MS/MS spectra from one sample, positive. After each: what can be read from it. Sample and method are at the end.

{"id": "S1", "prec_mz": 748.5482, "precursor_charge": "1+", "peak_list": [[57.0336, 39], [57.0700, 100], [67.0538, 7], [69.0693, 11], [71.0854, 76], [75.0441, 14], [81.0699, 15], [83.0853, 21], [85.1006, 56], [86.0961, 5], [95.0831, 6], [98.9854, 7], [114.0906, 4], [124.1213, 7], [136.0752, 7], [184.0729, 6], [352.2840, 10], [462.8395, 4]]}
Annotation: A weak lead: PS O-34:1, C40H78NO9P, [M+H]+. Estimated probability 0.64. Eluted at 15.0 min.
Peak formulas, by exact mass: 57.0336: C3H5O+; 57.0700: C4H9+; 67.0538: C5H7+; 69.0693: C5H9+; 71.0854: C5H11+; 75.0441: C3H7O2+; 81.0699: C6H9+; 83.0853: C6H11+; 85.1006: C6H13+; 86.0961: C5H12N+; 136.0752: C8H10NO+; 184.0729: C5H15NO4P+; 352.2840: C21H38NO3+

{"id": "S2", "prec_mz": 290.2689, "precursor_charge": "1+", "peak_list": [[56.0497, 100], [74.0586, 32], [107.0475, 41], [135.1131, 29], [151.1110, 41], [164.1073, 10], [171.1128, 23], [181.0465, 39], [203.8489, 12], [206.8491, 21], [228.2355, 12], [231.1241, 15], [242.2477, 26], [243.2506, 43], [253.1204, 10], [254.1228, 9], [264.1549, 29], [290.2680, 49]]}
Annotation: Ion C16H36NO3+, likely [M+H]+ of C16H35NO3; structure open. Some main peaks are unassigned, so the spectrum may be mixed. Eluted at 15.0 min.

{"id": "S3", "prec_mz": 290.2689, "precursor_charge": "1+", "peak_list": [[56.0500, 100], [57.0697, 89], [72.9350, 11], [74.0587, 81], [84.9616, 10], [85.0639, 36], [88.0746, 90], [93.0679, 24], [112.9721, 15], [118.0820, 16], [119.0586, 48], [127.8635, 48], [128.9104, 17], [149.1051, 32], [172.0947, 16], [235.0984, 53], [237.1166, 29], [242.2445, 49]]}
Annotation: Ion formula C16H36NO3+; adduct and structure open. A better scan would help confirm this. Eluted at 15.0 min.

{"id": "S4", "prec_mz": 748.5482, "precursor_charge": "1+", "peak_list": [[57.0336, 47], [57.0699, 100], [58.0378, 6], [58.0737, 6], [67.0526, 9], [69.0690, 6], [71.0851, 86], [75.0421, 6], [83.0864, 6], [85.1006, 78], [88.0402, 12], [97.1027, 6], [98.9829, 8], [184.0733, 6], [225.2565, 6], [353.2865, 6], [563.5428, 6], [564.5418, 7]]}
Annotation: A weak lead: PS O-34:1, C40H78NO9P, [M+H]+. Estimated probability 0.64. Eluted at 15.0 min.
Peak formulas, by exact mass: 57.0336: C3H5O+; 57.0699: C4H9+; 69.0690: C5H9+; 71.0851: C5H11+; 83.0864: C6H11+; 85.1006: C6H13+; 88.0402: C3H6NO2+; 184.0733: C5H15NO4P+; 225.2565: C16H33+

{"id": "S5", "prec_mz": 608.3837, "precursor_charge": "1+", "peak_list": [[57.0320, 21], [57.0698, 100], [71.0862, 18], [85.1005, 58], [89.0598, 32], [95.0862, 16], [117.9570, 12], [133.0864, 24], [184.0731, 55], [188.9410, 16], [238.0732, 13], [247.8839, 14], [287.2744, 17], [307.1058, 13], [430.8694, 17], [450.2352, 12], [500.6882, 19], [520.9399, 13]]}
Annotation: Low-mass fragments fit 133.0864 C6H13O3+, 95.0862 C7H11+, 89.0598 C4H9O2+, 85.1005 C6H13+, 71.0862 C5H11+, 57.0698 C4H9+. Possible markers: 133.0864 (polyethylene glycol unit), 89.0598 (polyethylene glycol unit). Eluted at 15.0 min.

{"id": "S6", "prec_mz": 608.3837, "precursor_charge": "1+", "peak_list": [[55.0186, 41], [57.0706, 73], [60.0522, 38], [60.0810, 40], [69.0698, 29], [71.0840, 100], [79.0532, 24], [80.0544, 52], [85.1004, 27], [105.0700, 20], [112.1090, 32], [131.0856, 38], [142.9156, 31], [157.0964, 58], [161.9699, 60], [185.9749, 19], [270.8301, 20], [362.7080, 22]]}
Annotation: Best ion formula, uncertain: C26H58NO14+. A better scan would help confirm this. Some main peaks are unassigned, so the spectrum may be mixed. Eluted at 15.0 min.

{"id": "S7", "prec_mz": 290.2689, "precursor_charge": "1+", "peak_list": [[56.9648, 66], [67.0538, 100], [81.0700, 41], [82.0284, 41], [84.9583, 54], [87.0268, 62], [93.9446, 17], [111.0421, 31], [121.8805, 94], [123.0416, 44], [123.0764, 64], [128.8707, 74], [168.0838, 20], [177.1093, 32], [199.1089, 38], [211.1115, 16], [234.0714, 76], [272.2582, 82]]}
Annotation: Best ion formula, uncertain: C16H36NO3+. Some main peaks are unassigned, so the spectrum may be mixed. Eluted at 15.0 min.

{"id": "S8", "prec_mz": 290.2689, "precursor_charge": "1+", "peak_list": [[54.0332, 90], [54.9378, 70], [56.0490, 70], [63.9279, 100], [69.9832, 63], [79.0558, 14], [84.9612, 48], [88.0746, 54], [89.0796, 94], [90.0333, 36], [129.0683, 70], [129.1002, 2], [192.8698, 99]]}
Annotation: Ion formula C16H36NO3+; adduct and structure open. A better scan would help confirm this. Some main peaks are unassigned, so the spectrum may be mixed. Eluted at 15.0 min.

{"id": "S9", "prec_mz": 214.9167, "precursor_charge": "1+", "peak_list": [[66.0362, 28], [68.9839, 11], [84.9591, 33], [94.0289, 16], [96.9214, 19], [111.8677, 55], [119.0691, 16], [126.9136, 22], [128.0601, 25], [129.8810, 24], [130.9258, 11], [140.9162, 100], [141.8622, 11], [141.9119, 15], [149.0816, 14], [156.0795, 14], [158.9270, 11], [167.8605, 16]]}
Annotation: Likely inorganic or metal-containing ion. Estimated probability 0.65. Eluted at 15.0 min.

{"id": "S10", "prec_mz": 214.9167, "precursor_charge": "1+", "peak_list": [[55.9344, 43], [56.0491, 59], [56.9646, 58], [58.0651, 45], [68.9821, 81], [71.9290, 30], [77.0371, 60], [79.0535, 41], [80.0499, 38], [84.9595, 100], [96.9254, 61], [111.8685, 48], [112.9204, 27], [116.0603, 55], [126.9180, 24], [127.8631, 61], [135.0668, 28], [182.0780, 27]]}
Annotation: Likely inorganic or metal-containing ion. A better scan would help confirm this. Estimated probability 0.76. Eluted at 15.0 min.

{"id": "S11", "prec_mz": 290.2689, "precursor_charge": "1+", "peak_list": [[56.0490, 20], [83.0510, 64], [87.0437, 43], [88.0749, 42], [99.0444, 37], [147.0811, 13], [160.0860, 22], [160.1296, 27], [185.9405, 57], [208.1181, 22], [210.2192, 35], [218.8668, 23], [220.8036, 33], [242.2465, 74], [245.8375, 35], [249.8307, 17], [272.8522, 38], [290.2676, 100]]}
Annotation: Best ion formula, uncertain: C16H36NO3+. Eluted at 15.1 min.

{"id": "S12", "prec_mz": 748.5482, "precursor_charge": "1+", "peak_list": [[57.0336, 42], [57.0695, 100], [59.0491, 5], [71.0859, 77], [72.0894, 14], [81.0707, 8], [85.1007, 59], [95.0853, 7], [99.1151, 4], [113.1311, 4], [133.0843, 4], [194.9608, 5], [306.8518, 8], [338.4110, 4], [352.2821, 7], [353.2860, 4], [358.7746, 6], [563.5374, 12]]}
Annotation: Best ion formula, uncertain: C40H79NO9P+. Estimated probability 0.72. Eluted at 15.1 min.
Peak formulas, by exact mass: 57.0336: C3H5O+; 57.0695: C4H9+; 59.0491: C3H7O+; 71.0859: C5H11+; 81.0707: C6H9+; 85.1007: C6H13+; 95.0853: C7H11+; 563.5374: C37H71O3+ loss of C3H8NO6P

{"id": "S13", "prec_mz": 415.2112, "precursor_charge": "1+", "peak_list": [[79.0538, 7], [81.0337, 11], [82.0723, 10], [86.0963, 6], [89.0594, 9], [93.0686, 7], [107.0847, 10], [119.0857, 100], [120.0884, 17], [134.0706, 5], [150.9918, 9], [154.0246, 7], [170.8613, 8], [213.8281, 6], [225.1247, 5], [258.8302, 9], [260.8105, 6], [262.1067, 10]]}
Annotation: Best ion formula, uncertain: C24H31O6+. Estimated probability 0.87. Eluted at 15.1 min.
Peak formulas, by exact mass: 79.0538: C6H7+; 81.0337: C5H5O+; 107.0847: C8H11+; 119.0857: C9H11+

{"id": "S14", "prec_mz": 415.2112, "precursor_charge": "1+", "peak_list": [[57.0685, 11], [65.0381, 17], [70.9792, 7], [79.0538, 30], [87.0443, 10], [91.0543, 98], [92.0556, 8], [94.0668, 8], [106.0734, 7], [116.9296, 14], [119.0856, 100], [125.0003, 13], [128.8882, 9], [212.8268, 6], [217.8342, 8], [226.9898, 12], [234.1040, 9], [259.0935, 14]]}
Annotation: Best ion formula, uncertain: C24H31O6+. Estimated probability 0.54. Eluted at 15.1 min.
Peak formulas, by exact mass: 65.0381: C5H5+; 79.0538: C6H7+; 87.0443: C4H7O2+; 91.0543: C7H7+; 119.0856: C9H11+
Structure candidates, most likely first: CCc1ccc(C2OC3COC(c4ccc(CC)cc4)OC3C(C(O)CO)O2)cc1 as [M+H]+ 0.15; Schizandrin, COc1cc2c(c(OC)c1OC)-c1c(cc(OC)c(OC)c1OC)CC(C)(O)C(C)C2 as [M+H-H2O]+ 0.12; other 0.73

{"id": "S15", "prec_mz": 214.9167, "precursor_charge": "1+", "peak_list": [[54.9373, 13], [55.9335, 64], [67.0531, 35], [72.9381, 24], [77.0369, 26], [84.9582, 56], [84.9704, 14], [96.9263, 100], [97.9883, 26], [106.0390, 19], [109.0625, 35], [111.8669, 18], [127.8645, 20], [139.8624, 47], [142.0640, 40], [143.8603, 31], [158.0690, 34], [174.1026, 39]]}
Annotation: Likely inorganic or metal-containing ion. A better scan would help confirm this. Estimated probability 0.75. Eluted at 15.1 min.

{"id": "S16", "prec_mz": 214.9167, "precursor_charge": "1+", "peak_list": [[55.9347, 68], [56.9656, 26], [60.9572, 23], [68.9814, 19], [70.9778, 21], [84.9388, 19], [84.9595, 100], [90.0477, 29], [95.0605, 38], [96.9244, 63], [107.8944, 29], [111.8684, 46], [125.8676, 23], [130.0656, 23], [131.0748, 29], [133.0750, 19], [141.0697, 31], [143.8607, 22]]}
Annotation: Likely inorganic or metal-containing ion. Estimated probability 0.65. Eluted at 15.1 min.

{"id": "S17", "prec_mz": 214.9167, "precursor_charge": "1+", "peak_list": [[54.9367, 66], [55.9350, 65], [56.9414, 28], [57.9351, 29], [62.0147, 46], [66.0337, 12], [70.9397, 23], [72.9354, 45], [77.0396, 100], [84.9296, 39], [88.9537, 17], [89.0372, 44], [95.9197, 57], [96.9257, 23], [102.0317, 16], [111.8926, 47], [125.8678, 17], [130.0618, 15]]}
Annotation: Likely inorganic or metal-containing ion. Estimated probability 0.65. Eluted at 15.1 min.

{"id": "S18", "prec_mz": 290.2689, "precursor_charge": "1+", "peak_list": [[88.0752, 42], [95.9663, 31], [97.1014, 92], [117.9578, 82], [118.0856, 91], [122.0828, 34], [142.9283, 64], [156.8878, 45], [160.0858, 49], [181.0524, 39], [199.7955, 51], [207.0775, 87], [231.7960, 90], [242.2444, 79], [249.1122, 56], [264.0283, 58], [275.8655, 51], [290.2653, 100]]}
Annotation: Low-mass fragments fit 118.0856 C5H12NO2+, 88.0752 C4H10NO+. Eluted at 15.1 min.

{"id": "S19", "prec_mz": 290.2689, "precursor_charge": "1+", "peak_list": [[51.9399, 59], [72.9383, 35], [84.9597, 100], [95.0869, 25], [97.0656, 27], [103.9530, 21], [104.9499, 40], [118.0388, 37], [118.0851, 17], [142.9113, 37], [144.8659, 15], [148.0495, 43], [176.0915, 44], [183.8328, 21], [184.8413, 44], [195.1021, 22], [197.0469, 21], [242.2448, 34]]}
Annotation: Ion formula C16H36NO3+; adduct and structure open. A better scan would help confirm this. Some main peaks are unassigned, so the spectrum may be mixed. Eluted at 15.1 min.

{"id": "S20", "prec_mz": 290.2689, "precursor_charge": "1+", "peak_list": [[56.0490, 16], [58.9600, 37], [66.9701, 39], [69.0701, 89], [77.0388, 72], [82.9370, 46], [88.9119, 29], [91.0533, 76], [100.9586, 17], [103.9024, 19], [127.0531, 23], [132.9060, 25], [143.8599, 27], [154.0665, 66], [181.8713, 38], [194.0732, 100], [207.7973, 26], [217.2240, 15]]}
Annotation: Best ion formula, uncertain: C16H36NO3+. A better scan would help confirm this. Some main peaks are unassigned, so the spectrum may be mixed. Eluted at 15.1 min.

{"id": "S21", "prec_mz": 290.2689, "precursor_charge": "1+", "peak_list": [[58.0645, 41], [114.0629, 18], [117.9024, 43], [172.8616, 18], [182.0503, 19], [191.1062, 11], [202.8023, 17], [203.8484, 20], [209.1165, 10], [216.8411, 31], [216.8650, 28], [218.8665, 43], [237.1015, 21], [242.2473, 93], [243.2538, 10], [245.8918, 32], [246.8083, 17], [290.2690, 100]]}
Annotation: Ion C16H36NO3+, likely [M+H]+ of C16H35NO3; structure open. Some main peaks are unassigned, so the spectrum may be mixed. Eluted at 15.1 min.

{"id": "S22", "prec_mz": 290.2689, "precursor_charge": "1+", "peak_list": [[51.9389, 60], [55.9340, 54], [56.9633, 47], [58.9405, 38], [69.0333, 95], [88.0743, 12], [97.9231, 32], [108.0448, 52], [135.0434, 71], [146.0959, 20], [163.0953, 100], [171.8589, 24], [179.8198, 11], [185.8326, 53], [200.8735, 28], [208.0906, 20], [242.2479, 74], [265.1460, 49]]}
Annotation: Best ion formula, uncertain: C16H36NO3+. A better scan would help confirm this. Some main peaks are unassigned, so the spectrum may be mixed. Eluted at 15.1 min.

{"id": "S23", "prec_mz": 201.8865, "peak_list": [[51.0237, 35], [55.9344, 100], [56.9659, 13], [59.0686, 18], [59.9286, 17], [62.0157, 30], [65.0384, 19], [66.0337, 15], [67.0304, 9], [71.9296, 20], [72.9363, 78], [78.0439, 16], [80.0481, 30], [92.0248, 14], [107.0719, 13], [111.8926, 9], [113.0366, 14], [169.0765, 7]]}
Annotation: Likely inorganic or metal-containing ion. A better scan would help confirm this. Estimated probability 0.78. Eluted at 15.1 min.

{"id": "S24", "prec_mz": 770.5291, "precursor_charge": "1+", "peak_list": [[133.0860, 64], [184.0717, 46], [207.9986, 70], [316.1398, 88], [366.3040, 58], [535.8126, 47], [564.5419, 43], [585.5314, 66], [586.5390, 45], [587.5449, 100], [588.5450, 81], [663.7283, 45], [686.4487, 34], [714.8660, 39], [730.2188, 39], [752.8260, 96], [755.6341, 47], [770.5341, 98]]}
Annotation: A weak lead: PS O-34:1, C40H78NO9P, [M+Na]+. Eluted at 15.1 min.

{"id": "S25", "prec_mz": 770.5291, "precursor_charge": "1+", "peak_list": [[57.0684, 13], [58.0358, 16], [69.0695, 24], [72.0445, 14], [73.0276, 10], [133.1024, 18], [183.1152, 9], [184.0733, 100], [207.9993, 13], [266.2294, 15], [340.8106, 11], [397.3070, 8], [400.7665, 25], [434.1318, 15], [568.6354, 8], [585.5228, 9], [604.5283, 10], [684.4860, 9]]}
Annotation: Low-mass fragments fit 73.0276 C3H5O2+, 72.0445 C3H6NO+, 69.0695 C5H9+. Eluted at 15.1 min.

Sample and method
Species: Tunicata
Mass spectrometer: 6545 Q-TOF LC/MS
Preparation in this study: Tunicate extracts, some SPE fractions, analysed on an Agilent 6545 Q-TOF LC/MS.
Material: tunicate
Method: Agilent 6545 Q-TOF LC/MS
Dataset: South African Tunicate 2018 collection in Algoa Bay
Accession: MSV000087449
